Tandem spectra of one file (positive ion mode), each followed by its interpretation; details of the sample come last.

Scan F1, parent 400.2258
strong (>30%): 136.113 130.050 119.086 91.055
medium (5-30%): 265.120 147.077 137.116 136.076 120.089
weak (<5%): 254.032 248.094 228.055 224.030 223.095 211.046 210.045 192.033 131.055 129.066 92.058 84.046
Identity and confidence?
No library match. Tentative formulas, best first: C19H34N3O4S+ 0.09. Elutes at 89 s.

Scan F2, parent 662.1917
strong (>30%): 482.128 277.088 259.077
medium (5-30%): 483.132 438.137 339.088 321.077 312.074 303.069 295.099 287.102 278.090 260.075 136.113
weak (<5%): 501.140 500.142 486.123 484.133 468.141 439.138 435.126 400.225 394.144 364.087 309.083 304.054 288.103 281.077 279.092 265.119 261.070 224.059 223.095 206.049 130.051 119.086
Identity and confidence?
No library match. Tentative formulas, best first: C27H36NO18+ 0.32. Neutral losses: C6H12O6 to 482.128. Elutes at 99 s.

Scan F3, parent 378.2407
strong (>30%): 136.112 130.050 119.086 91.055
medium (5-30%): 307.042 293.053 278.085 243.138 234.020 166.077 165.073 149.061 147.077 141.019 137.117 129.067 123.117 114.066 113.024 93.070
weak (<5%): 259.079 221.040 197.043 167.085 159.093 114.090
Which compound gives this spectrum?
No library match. Tentative formulas, best first: C20H32N3O4+ 0.10. By mass alone: 113.024 C5H5O3+. Elutes at 107 s.

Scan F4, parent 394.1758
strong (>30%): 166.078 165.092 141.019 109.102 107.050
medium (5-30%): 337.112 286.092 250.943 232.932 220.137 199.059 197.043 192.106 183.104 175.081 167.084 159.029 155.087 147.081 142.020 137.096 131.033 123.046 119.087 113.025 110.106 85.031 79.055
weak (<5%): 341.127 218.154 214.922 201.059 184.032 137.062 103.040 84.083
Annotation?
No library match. Formula: undetermined. By mass alone: 113.025 C5H5O3+, 109.102 C8H13+. Elutes at 127 s.

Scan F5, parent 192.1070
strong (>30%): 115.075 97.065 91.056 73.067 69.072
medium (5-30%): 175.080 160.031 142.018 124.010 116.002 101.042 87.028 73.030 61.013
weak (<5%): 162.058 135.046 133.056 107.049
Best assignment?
Composition C8H18NO2S+; not identified further. Some main peaks are unassigned, so the spectrum may be mixed. Elutes at 128 s.

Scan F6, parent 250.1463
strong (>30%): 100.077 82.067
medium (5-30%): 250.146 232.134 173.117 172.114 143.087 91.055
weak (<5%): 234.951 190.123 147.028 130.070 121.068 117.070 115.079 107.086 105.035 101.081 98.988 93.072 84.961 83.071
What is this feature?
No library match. Tentative formulas, best first: C14H20NO3+ 0.66; C11H24NO3S+ 0.25. Top candidate: [M+H]+ of C14H19NO3. Assuming C14H20NO3+: fragment formulas: 232.134 C14H18NO2+, 172.114 C12H14N+, 143.087 C11H11+, 105.035 C7H5O+, 100.077 C5H10NO+, 91.055 C7H7+, 82.067 C5H8N+. Elutes at 130 s.

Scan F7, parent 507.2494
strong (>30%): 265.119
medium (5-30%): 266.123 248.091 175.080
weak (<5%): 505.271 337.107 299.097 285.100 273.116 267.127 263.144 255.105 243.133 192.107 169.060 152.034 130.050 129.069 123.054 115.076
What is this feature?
Tentative composition C22H36N4NaO8+. Elutes at 132 s.

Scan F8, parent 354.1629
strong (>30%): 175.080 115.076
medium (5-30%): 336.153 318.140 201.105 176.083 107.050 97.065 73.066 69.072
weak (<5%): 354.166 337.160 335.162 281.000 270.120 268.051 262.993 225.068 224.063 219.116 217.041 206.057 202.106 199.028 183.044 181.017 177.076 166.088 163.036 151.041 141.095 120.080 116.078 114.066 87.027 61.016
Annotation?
Tentative composition C14H28NO7S+. Elutes at 134 s.
Peak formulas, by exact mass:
73.066 C4H9O+
97.065 C6H9O+
107.050 C7H7O+
115.076 C6H11O2+
120.080 C8H10N+
166.088 C9H12NO2+
175.080 C8H15O2S+
268.051 C8H14NO7S+
318.140 C14H24NO5S+

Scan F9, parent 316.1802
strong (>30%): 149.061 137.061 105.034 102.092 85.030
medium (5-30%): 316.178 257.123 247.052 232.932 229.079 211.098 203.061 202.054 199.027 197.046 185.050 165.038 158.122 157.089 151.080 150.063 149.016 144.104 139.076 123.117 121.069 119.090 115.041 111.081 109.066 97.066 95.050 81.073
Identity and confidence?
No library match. Formula: undetermined. By mass alone: 144.104 C7H14NO2+, 85.030 C4H5O2+. Elutes at 141 s.

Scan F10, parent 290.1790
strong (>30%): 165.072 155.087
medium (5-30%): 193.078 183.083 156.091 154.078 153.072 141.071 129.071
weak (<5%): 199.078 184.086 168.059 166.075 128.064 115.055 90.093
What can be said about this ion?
Tentative composition C17H24NO3+. This scan alone may not settle the call. Elutes at 144 s.
Peak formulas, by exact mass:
129.071 C10H9+
141.071 C11H9+
153.072 C12H9+
155.087 C12H11+

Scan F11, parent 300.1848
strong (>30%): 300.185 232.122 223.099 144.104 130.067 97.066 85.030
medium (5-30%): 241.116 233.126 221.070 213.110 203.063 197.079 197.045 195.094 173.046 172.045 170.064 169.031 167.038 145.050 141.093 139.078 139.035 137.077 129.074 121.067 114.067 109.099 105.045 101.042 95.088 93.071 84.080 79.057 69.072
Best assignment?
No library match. Formula: undetermined. Neutral losses: C5H8 to 232.122. By mass alone: 93.071 C7H9+, 85.030 C4H5O2+, 84.080 C5H10N+. Elutes at 145 s.

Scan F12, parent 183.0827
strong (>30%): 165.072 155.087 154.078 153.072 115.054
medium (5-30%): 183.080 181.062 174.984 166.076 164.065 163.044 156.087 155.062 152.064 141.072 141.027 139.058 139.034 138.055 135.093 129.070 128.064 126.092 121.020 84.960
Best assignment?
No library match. Formula: undetermined. Neutral losses: H2O to 165.072, CO to 155.087, CH2O to 153.072, C2H2O to 141.072. Elutes at 146 s.

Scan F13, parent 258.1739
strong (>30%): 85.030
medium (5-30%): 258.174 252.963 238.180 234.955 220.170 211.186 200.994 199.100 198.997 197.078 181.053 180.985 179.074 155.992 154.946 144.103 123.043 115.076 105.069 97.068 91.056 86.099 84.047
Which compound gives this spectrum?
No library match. Formula: undetermined. Neutral losses: C3H9N to 199.100. By mass alone: 85.030 C4H5O2+. Elutes at 148 s.

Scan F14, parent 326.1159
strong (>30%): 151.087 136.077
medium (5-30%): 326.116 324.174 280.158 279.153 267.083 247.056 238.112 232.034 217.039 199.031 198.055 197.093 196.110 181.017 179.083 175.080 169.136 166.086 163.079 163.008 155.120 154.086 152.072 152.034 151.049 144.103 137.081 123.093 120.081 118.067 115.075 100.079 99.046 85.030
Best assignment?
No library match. Tentative formulas, best first: C14H20N3O4S+ 0.10. By mass alone: 123.093 C7H11N2+, 85.030 C4H5O2+. Elutes at 151 s.

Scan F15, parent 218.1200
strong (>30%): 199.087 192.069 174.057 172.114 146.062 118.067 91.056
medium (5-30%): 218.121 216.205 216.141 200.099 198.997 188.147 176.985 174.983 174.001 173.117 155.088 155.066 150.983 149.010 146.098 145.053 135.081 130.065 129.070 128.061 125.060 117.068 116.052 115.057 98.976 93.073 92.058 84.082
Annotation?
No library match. Tentative formulas, best first: C13H16NO2+ 0.43; C10H20NO2S+ 0.38. Neutral losses: CH2O2 to 172.114. By mass alone: 84.082 C5H10N+. Elutes at 151 s.

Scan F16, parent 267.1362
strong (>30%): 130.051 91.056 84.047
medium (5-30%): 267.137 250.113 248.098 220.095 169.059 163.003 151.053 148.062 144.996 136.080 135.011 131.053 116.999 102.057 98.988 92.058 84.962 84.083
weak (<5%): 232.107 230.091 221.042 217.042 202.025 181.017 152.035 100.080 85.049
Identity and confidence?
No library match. Formula: undetermined. By mass alone: 102.057 C4H8NO2+, 84.083 C5H10N+. Elutes at 159 s.

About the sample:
Sample origin: Homo sapiens
Acquired on: impact
Material: Urine
Method: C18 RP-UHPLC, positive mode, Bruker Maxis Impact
Clinical group: type 1 diabetes
Dataset: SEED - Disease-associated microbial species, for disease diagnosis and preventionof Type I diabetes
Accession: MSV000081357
